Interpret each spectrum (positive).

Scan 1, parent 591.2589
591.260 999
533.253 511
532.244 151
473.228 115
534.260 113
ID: Tentative composition C30H37FN4NaO6+. It comes off at 7.6 min.
Ranked candidates for C30H37FN4O6 [M+Na]+: CCc1ccc(F)c(C(=O)NC(C(=O)N2CCC3(CC2)C(=O)N(C)CN3c2ccc(OCC(=O)O)cc2)C(C)C)c1 (23%); something else (77%)

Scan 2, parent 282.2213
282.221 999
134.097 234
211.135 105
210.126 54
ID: [M+H]+ of C20H27N; best candidate, uncertain: N-phenyl-4-(2,4,4-trimethylpentan-2-yl)aniline, CC(C)(C)CC(C)(C)c1ccc(Nc2ccccc2)cc1. Class: Benzene and substituted derivatives. It comes off at 7.6 min.
Fragment ions: 134.097: C9H12N+; 282.221: C20H28N+ precursor
Ranked candidates for C20H27N [M+H]+: N-phenyl-4-(2,4,4-trimethylpentan-2-yl)aniline, CC(C)(C)CC(C)(C)c1ccc(Nc2ccccc2)cc1 (57%); DBDPA, CC(C)(C)c1ccc(Nc2ccc(C(C)(C)C)cc2)cc1 (10%); 4-(2-methylheptan-2-yl)-N-phenylaniline, CCCCCC(C)(C)c1ccc(Nc2ccccc2)cc1 (6%); something else (27%)

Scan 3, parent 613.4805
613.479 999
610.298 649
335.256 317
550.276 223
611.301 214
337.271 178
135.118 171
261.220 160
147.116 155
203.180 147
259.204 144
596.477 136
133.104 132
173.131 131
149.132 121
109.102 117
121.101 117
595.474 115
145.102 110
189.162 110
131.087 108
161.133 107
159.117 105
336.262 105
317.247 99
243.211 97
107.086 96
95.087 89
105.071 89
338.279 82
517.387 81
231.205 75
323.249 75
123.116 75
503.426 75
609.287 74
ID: The ion is C39H65O5+. Class: Glycerolipids. It comes off at 8.3 min.
Fragment ions: 105.071: C8H9+; 107.086: C8H11+; 109.102: C8H13+; 121.101: C9H13+; 123.116: C9H15+; 135.118: C10H15+; 145.102: C11H13+; 147.116: C11H15+; 149.132: C11H17+; 159.117: C12H15+; 161.133: C12H17+; 173.131: C13H17+; 203.180: C15H23+; 243.211: C18H27+; 259.204: C18H27O+; 261.220: C18H29O+; 317.247: C21H33O2+; 335.256: C21H35O3+; 337.271: C21H37O3+; 503.426: C36H55O+; 517.387: C32H53O5+ loss of C7H12; 595.474: C39H63O4+ loss of H2O; 613.479: C39H65O5+ precursor

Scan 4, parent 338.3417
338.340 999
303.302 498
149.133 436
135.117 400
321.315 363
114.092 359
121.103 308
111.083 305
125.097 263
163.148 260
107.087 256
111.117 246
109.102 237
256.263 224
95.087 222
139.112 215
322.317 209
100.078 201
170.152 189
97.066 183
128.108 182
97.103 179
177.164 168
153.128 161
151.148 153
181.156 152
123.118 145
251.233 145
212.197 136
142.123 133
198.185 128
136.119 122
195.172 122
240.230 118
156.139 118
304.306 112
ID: The ion is C22H44NO+. Class: Fatty Acyls. It comes off at 8.6 min.
Fragment ions: 95.087: C7H11+; 109.102: C8H13+; 111.117: C8H15+; 114.092: C6H12NO+; 123.118: C9H15+; 125.097: C8H13O+; 128.108: C7H14NO+; 135.117: C10H15+; 139.112: C9H15O+; 142.123: C8H16NO+; 149.133: C11H17+; 151.148: C11H19+; 153.128: C10H17O+; 156.139: C9H18NO+; 163.148: C12H19+; 177.164: C13H21+; 198.185: C12H24NO+; 240.230: C15H30NO+ loss of C7H14; 256.263: C16H34NO+ loss of C6H10; 321.315: C22H41O+ loss of NH3; 338.340: C22H44NO+ precursor

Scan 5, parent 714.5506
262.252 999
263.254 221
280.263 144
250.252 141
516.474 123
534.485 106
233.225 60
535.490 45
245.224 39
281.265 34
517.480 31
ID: A weak lead: HexCer 34:2;O3, C40H75NO9, [M+H]+. It comes off at 8.7 min.
Fragment ions: 233.225: C17H29+; 250.252: C17H32N+; 262.252: C18H32N+; 280.263: C18H34NO+; 534.485: C34H64NO3+

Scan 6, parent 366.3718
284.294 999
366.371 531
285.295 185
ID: [M+H]+ of C24H47NO; probably N-cyclohexyloctadecanamide, CCCCCCCCCCCCCCCCCC(=O)NC1CCCCC1 or a near isomer. Class: Fatty Acyls. It comes off at 8.9 min.
Fragment ions: 284.294: C18H38NO+ loss of C6H10; 366.371: C24H48NO+ precursor
Ranked candidates for C24H47NO [M+H]+: N-cyclohexyloctadecanamide, CCCCCCCCCCCCCCCCCC(=O)NC1CCCCC1 (78%); something else (22%)

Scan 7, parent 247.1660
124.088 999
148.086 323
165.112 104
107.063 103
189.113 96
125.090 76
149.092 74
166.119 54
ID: Tentative composition C12H19N6+. It comes off at 9.0 min.
Fragment ions: 124.088: C6H10N3+; 148.086: C8H10N3+ loss of C4H9N3; 165.112: C8H13N4+ loss of C4H6N2; 189.113: C10H13N4+ loss of C2H6N2

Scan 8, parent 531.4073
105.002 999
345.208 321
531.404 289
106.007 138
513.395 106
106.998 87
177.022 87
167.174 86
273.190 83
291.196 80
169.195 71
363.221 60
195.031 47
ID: Likely formula C30H58O5S ([M+H]+, ion C30H59O5S+). Some main peaks are unassigned, so the spectrum may be mixed. It comes off at 9.3 min.

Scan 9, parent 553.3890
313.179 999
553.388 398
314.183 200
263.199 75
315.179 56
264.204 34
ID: Likely formula C30H58O5S ([M+Na]+, ion C30H58NaO5S+). It comes off at 9.4 min.
Fragment ions: 313.179: C15H30NaO3S+; 553.388: C30H58NaO5S+ precursor
Ranked candidates for C30H58O5S [M+Na]+: Didodecyl 3,3'-sulphinylbispropionate, CCCCCCCCCCCCOC(=O)CC[S+]([O-])CCC(=O)OCCCCCCCCCCCC (37%); something else (63%)

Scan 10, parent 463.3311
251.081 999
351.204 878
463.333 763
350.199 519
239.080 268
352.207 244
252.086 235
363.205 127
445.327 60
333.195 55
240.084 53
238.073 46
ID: Tentatively 1,4-bis(octylamino)anthracene-9,10-dione, CCCCCCCCNc1ccc(NCCCCCCCC)c2c1C(=O)c1ccccc1C2=O or a related isomer (C30H42N2O2, [M+H]+). Class: Anthracenes. It comes off at 9.6 min.
Fragment ions: 239.080: C14H11N2O2+; 251.081: C15H11N2O2+; 333.195: C22H25N2O+; 351.204: C22H27N2O2+; 363.205: C23H27N2O2+; 463.333: C30H43N2O2+ precursor
Ranked candidates for C30H42N2O2 [M+H]+: 1,4-bis(octylamino)anthracene-9,10-dione, CCCCCCCCNc1ccc(NCCCCCCCC)c2c1C(=O)c1ccccc1C2=O (26%); 1,4-bis(2-ethylhexylamino)anthracene-9,10-dione, CCCCC(CC)CNc1ccc(NCC(CC)CCCC)c2c1C(=O)c1ccccc1C2=O (26%); something else (48%)

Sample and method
Species: Solanum lycopersicum
Acquired on: maXis
This injection: method: maXis QTOF, C18, positive mode; material: petiole
Study: 3D Nightshade MaXis
Repository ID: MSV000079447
